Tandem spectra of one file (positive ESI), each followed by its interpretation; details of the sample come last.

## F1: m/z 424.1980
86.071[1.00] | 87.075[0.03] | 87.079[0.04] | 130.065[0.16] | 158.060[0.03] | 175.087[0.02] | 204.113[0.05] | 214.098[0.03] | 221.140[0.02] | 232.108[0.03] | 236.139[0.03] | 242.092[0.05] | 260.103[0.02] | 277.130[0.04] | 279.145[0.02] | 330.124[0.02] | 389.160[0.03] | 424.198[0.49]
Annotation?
Ranked ion formulas (unconfirmed): C22H26N5O4+ 0.76. Top candidate: [M+H]+ of C22H25N5O4. Under C22H26N5O4+: assigned ions: 277.130 C13H17N4O3+, 242.092 C13H12N3O2+, 204.113 C11H14N3O+, 130.065 C9H8N+, 86.071 C3H8N3+. Retention time: 163 s.

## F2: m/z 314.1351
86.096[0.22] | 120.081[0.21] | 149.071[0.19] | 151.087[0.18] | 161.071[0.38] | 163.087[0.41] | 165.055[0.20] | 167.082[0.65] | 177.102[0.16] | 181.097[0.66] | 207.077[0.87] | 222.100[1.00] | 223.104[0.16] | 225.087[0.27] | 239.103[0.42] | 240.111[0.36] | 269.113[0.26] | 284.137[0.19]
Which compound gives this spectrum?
Ranked ion formulas (unconfirmed): C13H20N3O6+ 0.55. Top candidate: [M+H]+ of C13H19N3O6. Under C13H20N3O6+: assigned ions: 269.113 C12H17N2O5+, 239.103 C11H15N2O4+, 225.087 C10H13N2O4+, 207.077 C10H11N2O3+, 181.097 C9H13N2O2+, 177.102 C10H13N2O+, 167.082 C8H11N2O2+, 165.055 C9H9O3+, 163.087 C9H11N2O+, 161.071 C9H9N2O+, 151.087 C8H11N2O+, 149.071 C8H9N2O+, 120.081 C8H10N+, 86.096 C5H12N+. Neutral losses: CH3NO to 269.113, C2H5NO2 to 239.103. Retention time: 162 s.

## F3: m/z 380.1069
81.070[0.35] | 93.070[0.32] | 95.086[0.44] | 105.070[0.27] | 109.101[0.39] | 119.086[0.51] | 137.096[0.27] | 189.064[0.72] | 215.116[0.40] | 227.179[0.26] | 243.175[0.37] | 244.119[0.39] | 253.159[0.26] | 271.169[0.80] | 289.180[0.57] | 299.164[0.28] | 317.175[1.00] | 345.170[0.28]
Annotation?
Low-mass fragments fit 137.096 C9H13O+, 119.086 C9H11+, 109.101 C8H13+, 105.070 C8H9+, 95.086 C7H11+, 93.070 C7H9+, 81.070 C6H9+. Retention time: 152 s.

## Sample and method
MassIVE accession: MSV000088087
